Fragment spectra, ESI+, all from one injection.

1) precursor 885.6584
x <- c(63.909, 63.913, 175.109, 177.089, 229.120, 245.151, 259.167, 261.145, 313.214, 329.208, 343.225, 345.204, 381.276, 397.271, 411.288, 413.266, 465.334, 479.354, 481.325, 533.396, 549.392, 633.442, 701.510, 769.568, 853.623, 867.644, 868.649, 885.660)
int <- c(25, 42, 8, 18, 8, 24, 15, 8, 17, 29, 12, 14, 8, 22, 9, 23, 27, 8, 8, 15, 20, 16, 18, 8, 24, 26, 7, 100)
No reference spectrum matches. Formula: undetermined. tR 499 s.

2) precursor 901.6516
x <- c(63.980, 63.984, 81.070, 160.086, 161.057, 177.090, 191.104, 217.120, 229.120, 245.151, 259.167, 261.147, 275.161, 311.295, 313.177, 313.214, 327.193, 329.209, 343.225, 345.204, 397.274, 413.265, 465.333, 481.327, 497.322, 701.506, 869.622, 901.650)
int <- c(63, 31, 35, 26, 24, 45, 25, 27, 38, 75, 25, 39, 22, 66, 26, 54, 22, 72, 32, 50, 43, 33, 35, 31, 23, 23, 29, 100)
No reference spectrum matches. Formula: undetermined. Low-mass fragments fit 81.070 C6H9+. tR 502 s.

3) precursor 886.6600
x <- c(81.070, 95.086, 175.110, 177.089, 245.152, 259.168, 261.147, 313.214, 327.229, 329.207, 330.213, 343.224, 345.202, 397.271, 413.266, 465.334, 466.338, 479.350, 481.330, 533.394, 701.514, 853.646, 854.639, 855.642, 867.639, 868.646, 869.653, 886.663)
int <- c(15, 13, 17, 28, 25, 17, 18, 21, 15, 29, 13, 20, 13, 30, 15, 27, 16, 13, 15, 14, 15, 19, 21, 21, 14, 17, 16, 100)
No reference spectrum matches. Formula: undetermined. Low-mass fragments fit 95.086 C7H11+, 81.070 C6H9+. tR 502 s.

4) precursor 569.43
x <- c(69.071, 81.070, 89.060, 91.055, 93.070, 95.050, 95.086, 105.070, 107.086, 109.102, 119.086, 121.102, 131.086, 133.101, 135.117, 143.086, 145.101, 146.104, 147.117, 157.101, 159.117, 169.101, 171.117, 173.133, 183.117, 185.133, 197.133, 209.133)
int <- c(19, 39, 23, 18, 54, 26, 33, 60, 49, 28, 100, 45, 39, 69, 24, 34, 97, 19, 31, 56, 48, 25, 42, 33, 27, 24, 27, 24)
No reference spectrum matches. Formula: undetermined. Low-mass fragments fit 173.133 C13H17+, 171.117 C13H15+, 169.101 C13H13+, 159.117 C12H15+, 157.101 C12H13+, 145.101 C11H13+, 143.086 C11H11+, 131.086 C10H11+, 119.086 C9H11+, 109.102 C8H13+, 107.086 C8H11+, 105.070 C8H9+, 95.086 C7H11+, 95.050 C6H7O+, 93.070 C7H9+, 91.055 C7H7+, 89.060 C4H9O2+, 81.070 C6H9+, 69.071 C5H9+. tR 504 s.

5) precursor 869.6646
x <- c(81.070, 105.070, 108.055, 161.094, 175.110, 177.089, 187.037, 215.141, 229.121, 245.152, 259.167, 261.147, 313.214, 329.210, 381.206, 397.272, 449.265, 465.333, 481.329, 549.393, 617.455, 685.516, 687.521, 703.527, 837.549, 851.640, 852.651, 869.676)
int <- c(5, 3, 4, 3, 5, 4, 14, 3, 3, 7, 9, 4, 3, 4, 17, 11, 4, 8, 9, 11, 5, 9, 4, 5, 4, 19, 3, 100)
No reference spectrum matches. Formula: undetermined. Low-mass fragments fit 105.070 C8H9+, 81.070 C6H9+. tR 505 s.

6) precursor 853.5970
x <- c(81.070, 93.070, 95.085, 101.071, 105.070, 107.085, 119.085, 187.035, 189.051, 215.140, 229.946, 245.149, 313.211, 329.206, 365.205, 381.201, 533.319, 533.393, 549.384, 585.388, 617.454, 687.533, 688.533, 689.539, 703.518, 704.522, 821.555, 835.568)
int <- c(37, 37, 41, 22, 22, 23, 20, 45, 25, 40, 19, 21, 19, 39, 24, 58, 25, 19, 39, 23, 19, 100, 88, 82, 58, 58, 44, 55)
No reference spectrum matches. Formula: undetermined. Low-mass fragments fit 119.085 C9H11+, 107.085 C8H11+, 105.070 C8H9+, 101.071 C4H9N2O+, 95.085 C7H11+, 93.070 C7H9+, 81.070 C6H9+. tR 505 s.

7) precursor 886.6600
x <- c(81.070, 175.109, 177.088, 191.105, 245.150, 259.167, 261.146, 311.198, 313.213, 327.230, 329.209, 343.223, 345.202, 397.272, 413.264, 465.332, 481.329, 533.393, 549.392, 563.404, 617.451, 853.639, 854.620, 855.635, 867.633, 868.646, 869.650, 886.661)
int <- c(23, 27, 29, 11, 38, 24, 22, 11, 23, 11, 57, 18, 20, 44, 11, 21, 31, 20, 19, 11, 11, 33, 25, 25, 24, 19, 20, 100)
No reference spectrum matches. Formula: undetermined. Low-mass fragments fit 81.070 C6H9+. tR 506 s.

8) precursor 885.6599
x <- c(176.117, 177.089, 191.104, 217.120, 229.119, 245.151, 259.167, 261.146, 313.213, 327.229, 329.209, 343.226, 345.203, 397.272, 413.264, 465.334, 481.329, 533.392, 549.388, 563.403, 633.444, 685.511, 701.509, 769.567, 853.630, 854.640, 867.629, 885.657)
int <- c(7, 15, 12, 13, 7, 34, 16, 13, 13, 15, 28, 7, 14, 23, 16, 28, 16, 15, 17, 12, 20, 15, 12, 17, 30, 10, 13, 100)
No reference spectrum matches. Formula: undetermined. tR 506 s.

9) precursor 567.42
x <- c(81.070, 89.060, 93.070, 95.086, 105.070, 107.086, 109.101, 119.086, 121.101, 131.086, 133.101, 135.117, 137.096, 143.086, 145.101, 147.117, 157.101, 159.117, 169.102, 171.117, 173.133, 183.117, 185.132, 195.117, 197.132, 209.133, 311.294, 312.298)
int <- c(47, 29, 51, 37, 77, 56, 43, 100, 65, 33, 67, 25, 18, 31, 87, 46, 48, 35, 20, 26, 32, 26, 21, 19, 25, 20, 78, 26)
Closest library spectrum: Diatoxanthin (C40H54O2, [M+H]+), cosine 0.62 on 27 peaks; too weak to name it. Formula: undetermined. Low-mass fragments fit 173.133 C13H17+, 171.117 C13H15+, 169.102 C13H13+, 159.117 C12H15+, 157.101 C12H13+, 145.101 C11H13+, 143.086 C11H11+, 137.096 C9H13O+, 131.086 C10H11+, 119.086 C9H11+, 109.101 C8H13+, 107.086 C8H11+, 105.070 C8H9+, 95.086 C7H11+, 93.070 C7H9+, 89.060 C4H9O2+, 81.070 C6H9+. tR 507 s.

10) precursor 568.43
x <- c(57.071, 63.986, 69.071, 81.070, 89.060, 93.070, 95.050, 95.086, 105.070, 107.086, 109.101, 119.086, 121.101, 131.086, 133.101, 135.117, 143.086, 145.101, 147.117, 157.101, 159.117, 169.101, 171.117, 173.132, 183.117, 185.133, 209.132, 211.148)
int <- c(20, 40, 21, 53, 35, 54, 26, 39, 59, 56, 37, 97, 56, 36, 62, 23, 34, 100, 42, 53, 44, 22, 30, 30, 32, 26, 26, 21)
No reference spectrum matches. Formula: undetermined. Low-mass fragments fit 173.132 C13H17+, 171.117 C13H15+, 169.101 C13H13+, 159.117 C12H15+, 157.101 C12H13+, 145.101 C11H13+, 143.086 C11H11+, 131.086 C10H11+, 119.086 C9H11+, 109.101 C8H13+, 107.086 C8H11+, 105.070 C8H9+, 95.086 C7H11+, 95.050 C6H7O+, 93.070 C7H9+, 89.060 C4H9O2+, 81.070 C6H9+, 69.071 C5H9+, 57.071 C4H9+. tR 507 s.

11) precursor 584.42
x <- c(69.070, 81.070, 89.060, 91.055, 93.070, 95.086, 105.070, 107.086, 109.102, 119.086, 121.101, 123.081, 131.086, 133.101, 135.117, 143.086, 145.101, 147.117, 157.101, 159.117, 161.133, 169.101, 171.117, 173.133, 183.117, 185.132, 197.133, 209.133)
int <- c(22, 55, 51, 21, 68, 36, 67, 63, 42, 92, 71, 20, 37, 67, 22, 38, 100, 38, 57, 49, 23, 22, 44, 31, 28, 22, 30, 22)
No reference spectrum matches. Formula: undetermined. Low-mass fragments fit 173.133 C13H17+, 171.117 C13H15+, 169.101 C13H13+, 161.133 C12H17+, 159.117 C12H15+, 157.101 C12H13+, 145.101 C11H13+, 143.086 C11H11+, 131.086 C10H11+, 123.081 C8H11O+, 119.086 C9H11+, 109.102 C8H13+, 107.086 C8H11+, 105.070 C8H9+, 95.086 C7H11+, 93.070 C7H9+, 91.055 C7H7+, 89.060 C4H9O2+, 81.070 C6H9+, 69.070 C5H9+. tR 507 s.

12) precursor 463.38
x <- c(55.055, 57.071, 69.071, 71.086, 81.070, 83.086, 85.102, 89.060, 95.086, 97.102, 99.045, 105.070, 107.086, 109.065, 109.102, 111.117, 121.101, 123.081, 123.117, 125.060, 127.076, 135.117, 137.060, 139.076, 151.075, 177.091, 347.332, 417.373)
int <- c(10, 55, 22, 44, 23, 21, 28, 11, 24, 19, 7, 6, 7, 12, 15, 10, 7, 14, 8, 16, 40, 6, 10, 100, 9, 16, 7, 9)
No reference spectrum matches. Formula: undetermined. Low-mass fragments fit 127.076 C7H11O2+, 125.060 C7H9O2+, 123.117 C9H15+, 123.081 C8H11O+, 111.117 C8H15+, 109.102 C8H13+, 109.065 C7H9O+, 107.086 C8H11+, 105.070 C8H9+, 99.045 C5H7O2+, 97.102 C7H13+, 95.086 C7H11+, 89.060 C4H9O2+, 85.102 C6H13+, 83.086 C6H11+, 81.070 C6H9+, 71.086 C5H11+, 69.071 C5H9+, 55.055 C4H7+. tR 508 s.

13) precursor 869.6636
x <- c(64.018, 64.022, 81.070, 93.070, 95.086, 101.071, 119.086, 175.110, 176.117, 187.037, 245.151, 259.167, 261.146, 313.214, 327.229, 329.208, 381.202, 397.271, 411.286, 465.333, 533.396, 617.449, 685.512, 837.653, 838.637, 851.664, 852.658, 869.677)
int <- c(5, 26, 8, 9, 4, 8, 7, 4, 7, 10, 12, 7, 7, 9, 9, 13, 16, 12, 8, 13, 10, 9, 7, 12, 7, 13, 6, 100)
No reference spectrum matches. Formula: undetermined. Low-mass fragments fit 119.086 C9H11+, 101.071 C4H9N2O+, 95.086 C7H11+, 93.070 C7H9+, 81.070 C6H9+, 64.018 C4H2N+. tR 508 s.

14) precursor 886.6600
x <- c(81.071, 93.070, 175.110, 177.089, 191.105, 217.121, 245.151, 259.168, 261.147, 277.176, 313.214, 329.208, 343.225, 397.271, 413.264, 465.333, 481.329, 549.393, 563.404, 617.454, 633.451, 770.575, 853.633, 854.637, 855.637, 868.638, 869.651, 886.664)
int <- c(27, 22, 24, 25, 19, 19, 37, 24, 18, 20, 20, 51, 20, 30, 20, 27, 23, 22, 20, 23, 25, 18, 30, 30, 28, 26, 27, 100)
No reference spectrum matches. Formula: undetermined. Low-mass fragments fit 93.070 C7H9+, 81.071 C6H9+. tR 509 s.

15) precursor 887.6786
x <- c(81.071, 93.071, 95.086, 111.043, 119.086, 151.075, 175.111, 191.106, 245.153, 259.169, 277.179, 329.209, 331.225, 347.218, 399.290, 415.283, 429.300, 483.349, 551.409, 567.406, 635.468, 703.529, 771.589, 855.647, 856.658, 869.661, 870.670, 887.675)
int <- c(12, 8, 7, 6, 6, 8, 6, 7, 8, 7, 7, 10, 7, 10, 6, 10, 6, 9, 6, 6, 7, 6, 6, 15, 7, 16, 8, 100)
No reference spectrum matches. Formula: undetermined. Low-mass fragments fit 119.086 C9H11+, 81.071 C6H9+. tR 509 s.

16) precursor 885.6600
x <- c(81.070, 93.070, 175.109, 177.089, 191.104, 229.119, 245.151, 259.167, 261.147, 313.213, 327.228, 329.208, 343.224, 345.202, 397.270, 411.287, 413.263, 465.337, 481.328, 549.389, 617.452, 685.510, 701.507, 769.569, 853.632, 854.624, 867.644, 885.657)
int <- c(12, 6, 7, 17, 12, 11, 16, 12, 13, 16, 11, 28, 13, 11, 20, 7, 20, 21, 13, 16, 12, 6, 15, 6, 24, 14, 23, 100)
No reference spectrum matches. Formula: undetermined. Low-mass fragments fit 93.070 C7H9+, 81.070 C6H9+. tR 510 s.

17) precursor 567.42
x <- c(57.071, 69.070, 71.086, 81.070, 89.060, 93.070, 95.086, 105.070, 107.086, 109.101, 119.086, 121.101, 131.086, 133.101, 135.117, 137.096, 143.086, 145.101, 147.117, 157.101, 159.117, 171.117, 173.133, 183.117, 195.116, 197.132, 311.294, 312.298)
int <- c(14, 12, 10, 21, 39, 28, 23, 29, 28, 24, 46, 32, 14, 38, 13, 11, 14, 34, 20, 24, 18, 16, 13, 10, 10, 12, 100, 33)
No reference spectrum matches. Formula: undetermined. Low-mass fragments fit 173.133 C13H17+, 171.117 C13H15+, 159.117 C12H15+, 157.101 C12H13+, 145.101 C11H13+, 143.086 C11H11+, 137.096 C9H13O+, 131.086 C10H11+, 119.086 C9H11+, 109.101 C8H13+, 107.086 C8H11+, 105.070 C8H9+, 95.086 C7H11+, 93.070 C7H9+, 89.060 C4H9O2+, 81.070 C6H9+, 71.086 C5H11+, 69.070 C5H9+, 57.071 C4H9+. tR 510 s.

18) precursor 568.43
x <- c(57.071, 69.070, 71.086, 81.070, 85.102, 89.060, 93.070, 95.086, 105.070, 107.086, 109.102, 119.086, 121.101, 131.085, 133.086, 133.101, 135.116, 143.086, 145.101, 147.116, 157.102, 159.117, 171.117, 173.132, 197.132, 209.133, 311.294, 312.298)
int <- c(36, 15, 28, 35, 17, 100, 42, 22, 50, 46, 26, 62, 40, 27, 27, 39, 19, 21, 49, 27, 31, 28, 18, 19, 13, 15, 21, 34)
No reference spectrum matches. Formula: undetermined. Low-mass fragments fit 173.132 C13H17+, 171.117 C13H15+, 159.117 C12H15+, 157.102 C12H13+, 145.101 C11H13+, 143.086 C11H11+, 131.085 C10H11+, 119.086 C9H11+, 109.102 C8H13+, 107.086 C8H11+, 105.070 C8H9+, 95.086 C7H11+, 93.070 C7H9+, 89.060 C4H9O2+, 85.102 C6H13+, 81.070 C6H9+, 71.086 C5H11+, 69.070 C5H9+, 57.071 C4H9+. tR 510 s.

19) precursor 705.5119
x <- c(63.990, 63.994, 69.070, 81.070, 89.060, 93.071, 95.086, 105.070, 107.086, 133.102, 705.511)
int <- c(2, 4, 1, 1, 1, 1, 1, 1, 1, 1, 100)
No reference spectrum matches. Formula: undetermined. Low-mass fragments fit 107.086 C8H11+, 105.070 C8H9+, 95.086 C7H11+, 93.071 C7H9+, 89.060 C4H9O2+, 81.070 C6H9+, 69.070 C5H9+. tR 511 s.

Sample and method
Species: Euphorbiaceae
Acquired on: Q-Exactive Plus
Preparation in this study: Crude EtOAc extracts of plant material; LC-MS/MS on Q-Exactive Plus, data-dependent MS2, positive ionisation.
Method: Q-Exactive Plus, ddMS2, positive mode
Material: plant crude extract
Extract: ethyl acetate
Setting: New Caledonia
Dataset: New Caledonian Euphorbiaceae part2
Repository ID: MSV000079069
